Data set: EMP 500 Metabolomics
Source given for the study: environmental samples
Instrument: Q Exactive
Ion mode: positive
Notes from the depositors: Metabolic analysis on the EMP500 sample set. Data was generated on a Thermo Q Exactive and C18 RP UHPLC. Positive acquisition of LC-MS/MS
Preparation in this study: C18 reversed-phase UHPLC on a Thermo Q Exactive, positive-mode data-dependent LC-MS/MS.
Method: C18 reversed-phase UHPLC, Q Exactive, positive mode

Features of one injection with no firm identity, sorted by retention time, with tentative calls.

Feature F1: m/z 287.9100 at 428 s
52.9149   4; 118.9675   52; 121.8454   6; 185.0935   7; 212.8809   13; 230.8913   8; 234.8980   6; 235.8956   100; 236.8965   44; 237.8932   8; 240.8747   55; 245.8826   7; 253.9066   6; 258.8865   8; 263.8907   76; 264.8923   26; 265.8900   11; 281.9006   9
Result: Likely inorganic or metal-containing ion. (p = 0.80)

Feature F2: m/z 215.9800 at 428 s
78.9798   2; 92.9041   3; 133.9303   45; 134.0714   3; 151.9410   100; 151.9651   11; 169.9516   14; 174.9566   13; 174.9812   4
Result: Likely inorganic or metal-containing ion. (p = 0.80)

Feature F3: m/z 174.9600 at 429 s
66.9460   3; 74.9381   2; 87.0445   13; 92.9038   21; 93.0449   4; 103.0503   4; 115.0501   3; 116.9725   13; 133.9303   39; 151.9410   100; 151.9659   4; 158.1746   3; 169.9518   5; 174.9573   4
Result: Likely inorganic or metal-containing ion. (p = 0.80)

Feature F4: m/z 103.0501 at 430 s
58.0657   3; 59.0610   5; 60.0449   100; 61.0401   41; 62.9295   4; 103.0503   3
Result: [M+H]+ of C3H6N2O2, probably Acetylurea, CC(=O)NC(N)=O. (p = 0.80).
Assigned peaks: 103.0503 precursor; 60.0449 C2H6NO+; 59.0610 C2H7N2+
Ranked candidates for C3H6N2O2 [M+H]+: Acetylurea, CC(=O)NC(N)=O, p=0.80; other, p=0.20

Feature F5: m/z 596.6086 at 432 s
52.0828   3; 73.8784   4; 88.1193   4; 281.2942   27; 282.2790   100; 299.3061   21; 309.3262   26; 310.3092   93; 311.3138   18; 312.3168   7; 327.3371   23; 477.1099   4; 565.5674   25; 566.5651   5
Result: Tentatively N-[2-(heptadecanoylamino)ethyl]octadecanamide, CCCCCCCCCCCCCCCCCC(=O)NCCNC(=O)CCCCCCCCCCCCCCCC or a related isomer (C37H74N2O2, [M+NH4]+). (p = 0.50).
Assigned peaks: 566.5651 C35H72N3O2+; 565.5674 C36H73N2O2+; 327.3371 C20H43N2O+; 310.3092 C20H40NO+; 309.3262 C20H41N2+; 299.3061 C18H39N2O+; 282.2790 C18H36NO+; 281.2942 C18H37N2+
Ranked candidates for C37H74N2O2 [M+NH4]+: N-[2-(heptadecanoylamino)ethyl]octadecanamide, CCCCCCCCCCCCCCCCCC(=O)NCCNC(=O)CCCCCCCCCCCCCCCC, p=0.50; other, p=0.50

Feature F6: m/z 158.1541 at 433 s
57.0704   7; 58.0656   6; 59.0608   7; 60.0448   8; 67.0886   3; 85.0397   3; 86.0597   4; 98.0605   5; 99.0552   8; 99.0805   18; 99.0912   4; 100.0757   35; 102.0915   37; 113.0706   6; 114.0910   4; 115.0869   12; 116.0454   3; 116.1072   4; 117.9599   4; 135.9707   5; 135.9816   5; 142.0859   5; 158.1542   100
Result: Ion C9H20NO+, likely [M+H]+ of C9H19NO; structure open. (p = 0.70).
Assigned peaks: 158.1542 precursor; 116.1072 C6H14NO+; 114.0910 C6H12NO+; 102.0915 C5H12NO+; 100.0757 C5H10NO+; 99.0805 C6H11O+; 86.0597 C4H8NO+; 60.0448 C2H6NO+; 58.0656 C3H8N+; 57.0704 C4H9+
Ranked candidates: 4-(tert-butylamino)pentan-2-one, CC(=O)CC(C)NC(C)(C)C as [M+H]+, p=0.05; trimethyl-(4-methyl-2-oxopentyl)azanium, CC(C)CC(=O)C[N+](C)(C)C as [M]+, p=0.05; other, p=0.90

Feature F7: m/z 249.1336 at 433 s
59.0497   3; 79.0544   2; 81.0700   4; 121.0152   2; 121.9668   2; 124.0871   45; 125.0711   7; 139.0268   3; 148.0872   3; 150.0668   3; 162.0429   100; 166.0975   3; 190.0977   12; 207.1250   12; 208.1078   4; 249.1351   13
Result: Best ion formula, uncertain: C12H17N4O2+. Another ion of the same compound would help confirm this. (p = 0.85).
Assigned peaks: 249.1351 precursor; 208.1078 C10H14N3O2+; 207.1250 C10H15N4O+; 190.0977 C10H12N3O+; 162.0429 C8H6N2O2+•; 125.0711 C6H9N2O+; 124.0871 C6H10N3+; 81.0700 C6H9+

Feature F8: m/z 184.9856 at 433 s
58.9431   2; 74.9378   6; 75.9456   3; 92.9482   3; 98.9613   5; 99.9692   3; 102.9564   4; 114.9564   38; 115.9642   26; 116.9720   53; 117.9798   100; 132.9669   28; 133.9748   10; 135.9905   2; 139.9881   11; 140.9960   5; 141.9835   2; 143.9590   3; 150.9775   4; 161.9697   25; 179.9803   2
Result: Likely inorganic or metal-containing ion. (p = 0.80)

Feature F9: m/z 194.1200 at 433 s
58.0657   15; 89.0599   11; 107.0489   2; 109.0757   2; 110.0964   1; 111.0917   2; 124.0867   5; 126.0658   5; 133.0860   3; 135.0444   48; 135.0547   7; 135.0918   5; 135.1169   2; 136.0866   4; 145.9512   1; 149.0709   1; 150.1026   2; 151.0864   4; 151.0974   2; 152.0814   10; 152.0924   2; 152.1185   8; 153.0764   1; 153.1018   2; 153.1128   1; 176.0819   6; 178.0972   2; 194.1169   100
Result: Ion C11H16NO2+, likely [M+H]+ of C11H15NO2; structure open. (p = 0.86).
Assigned peaks: 194.1169 precursor; 135.1169 C10H15+; 135.0444 C8H7O2+; 107.0489 C7H7O+; 58.0657 C3H8N+

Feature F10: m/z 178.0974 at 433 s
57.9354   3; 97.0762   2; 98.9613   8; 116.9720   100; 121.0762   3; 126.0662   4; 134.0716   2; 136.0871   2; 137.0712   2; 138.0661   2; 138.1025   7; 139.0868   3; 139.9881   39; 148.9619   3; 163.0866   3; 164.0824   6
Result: Best ion formula, uncertain: C9H12N3O+. This scan alone may not settle the call. Some main peaks are unassigned, so the spectrum may be mixed.

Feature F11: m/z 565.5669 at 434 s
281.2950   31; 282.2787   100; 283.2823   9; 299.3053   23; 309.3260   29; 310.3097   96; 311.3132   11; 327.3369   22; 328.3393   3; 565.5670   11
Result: [M+H]+ of C36H72N2O2; probably N-[2-(hexadecanoylamino)ethyl]octadecanamide, CCCCCCCCCCCCCCCCCC(=O)NCCNC(=O)CCCCCCCCCCCCCCC or a near isomer. Likely class: Fatty Acyls. (p = 0.73).
Assigned peaks: 565.5670 precursor; 327.3369 C20H43N2O+; 310.3097 C20H40NO+; 309.3260 C20H41N2+; 299.3053 C18H39N2O+; 282.2787 C18H36NO+; 281.2950 C18H37N2+
Ranked candidates for C36H72N2O2 [M+H]+: N-[2-(hexadecanoylamino)ethyl]octadecanamide, CCCCCCCCCCCCCCCCCC(=O)NCCNC(=O)CCCCCCCCCCCCCCC, p=0.73; other, p=0.27

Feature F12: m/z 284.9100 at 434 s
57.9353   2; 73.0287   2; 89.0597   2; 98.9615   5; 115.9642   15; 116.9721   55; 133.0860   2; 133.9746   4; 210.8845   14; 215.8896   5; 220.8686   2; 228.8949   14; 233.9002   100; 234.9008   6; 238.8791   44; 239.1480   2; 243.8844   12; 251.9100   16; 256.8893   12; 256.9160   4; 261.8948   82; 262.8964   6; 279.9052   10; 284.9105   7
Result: Likely inorganic or metal-containing ion. (p = 0.80)

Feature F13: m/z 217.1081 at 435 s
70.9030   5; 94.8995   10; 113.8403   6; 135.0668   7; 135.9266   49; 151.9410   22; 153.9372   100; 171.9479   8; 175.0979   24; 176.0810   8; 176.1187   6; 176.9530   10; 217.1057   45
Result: Ion formula C11H13N4O+; adduct and structure open. Another ion of the same compound would help confirm this. Some main peaks are unassigned, so the spectrum may be mixed.

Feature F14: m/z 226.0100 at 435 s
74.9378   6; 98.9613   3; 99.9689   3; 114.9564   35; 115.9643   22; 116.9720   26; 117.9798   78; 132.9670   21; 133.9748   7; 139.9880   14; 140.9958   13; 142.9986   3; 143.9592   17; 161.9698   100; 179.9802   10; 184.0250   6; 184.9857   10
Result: Likely inorganic or metal-containing ion. (p = 0.80)

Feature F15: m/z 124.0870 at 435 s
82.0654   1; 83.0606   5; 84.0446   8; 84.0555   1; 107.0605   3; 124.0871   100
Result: Ion formula C6H10N3+; adduct and structure open. Likely class: Diazines. (p = 1.00).
Assigned peaks: 124.0871 precursor; 107.0605 C6H7N2+; 84.0555 C3H6N3+; 83.0606 C4H7N2+; 82.0654 C5H8N+

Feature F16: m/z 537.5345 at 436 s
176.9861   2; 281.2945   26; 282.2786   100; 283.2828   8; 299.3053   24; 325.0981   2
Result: Tentatively N-[2-(hexadecanoylamino)ethyl]hexadecanamide, CCCCCCCCCCCCCCCC(=O)NCCNC(=O)CCCCCCCCCCCCCCC or a related isomer (C34H68N2O2, [M+H]+). Likely class: Fatty Acyls. (p = 0.68).
Assigned peaks: 299.3053 C18H39N2O+; 282.2786 C18H36NO+; 281.2945 C18H37N2+
Ranked candidates for C34H68N2O2 [M+H]+: N-[2-(hexadecanoylamino)ethyl]hexadecanamide, CCCCCCCCCCCCCCCC(=O)NCCNC(=O)CCCCCCCCCCCCCCC, p=0.68; other, p=0.32

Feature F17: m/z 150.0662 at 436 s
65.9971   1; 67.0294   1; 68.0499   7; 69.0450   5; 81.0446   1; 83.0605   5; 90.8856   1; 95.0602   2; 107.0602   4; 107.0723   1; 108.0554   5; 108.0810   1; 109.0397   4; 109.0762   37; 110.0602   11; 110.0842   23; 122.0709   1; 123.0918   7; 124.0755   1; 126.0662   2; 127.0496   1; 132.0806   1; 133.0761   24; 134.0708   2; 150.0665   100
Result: Best ion formula, uncertain: C7H8N3O+.

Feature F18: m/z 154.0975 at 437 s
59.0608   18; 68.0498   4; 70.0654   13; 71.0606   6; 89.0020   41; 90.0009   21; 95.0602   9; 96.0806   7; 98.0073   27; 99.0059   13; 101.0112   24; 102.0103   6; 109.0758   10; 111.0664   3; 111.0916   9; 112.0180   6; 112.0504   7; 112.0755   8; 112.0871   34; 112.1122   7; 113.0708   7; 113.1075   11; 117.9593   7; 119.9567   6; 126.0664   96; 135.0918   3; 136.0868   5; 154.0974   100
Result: Ion C7H12N3O+, likely [M+H]+ of C7H11N3O; structure open. (p = 0.86).
Assigned peaks: 154.0974 precursor; 136.0868 C7H10N3+; 126.0664 C5H8N3O+; 113.0708 C5H9N2O+; 112.0871 C5H10N3+; 112.0755 C6H10NO+; 112.0504 C4H6N3O+; 111.0916 C6H11N2+; 109.0758 C6H9N2+; 96.0806 C6H10N+; 95.0602 C5H7N2+; 71.0606 C3H7N2+; 70.0654 C4H8N+; 59.0608 C2H7N2+
Ranked candidates for C7H11N3O [M+H]+: N-Acetylhistamine, CC(=O)NCCc1c[nH]cn1, p=0.34; other, p=0.66

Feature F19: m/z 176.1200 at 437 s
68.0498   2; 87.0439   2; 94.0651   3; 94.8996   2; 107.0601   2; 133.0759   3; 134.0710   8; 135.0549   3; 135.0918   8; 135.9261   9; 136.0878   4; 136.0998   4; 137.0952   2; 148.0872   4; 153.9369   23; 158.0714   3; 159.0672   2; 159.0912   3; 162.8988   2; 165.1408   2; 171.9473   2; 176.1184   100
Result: Small ions: 135.0918 C8H11N2+, 133.0759 C8H9N2+, 94.0651 C6H8N+, 68.0498 C4H6N+.
